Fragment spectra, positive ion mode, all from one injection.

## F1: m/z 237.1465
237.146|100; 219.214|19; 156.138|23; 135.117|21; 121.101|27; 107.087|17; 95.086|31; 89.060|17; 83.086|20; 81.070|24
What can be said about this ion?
Best ion formula, uncertain: C12H22NaO3+. This spectrum alone may not be enough to confirm it. Eluted at 228 s.

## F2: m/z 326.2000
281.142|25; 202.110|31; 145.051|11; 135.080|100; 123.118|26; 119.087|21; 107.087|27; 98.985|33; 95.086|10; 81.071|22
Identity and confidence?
Neutral losses: C2H7N to 281.142. Small ions: 135.080 C9H11O+, 95.086 C7H11+, 81.071 C6H9+. Formula: undetermined. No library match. Eluted at 222 s.

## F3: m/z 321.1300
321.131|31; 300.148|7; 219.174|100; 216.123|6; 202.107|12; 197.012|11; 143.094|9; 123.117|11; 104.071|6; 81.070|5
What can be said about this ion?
Composition C15H22NaO6+; not identified further. Another ion of the same compound would help confirm this. Much of the strong signal is not assigned to this ion. Eluted at 255 s.

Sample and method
Organisms in the study include: Homo sapiens, Propionibacterium acnes
Mass spectrometer: Q Exactive
Preparation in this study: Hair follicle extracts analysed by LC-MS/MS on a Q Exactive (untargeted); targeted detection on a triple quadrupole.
Data set: hair follicles propimycin detection
Accession: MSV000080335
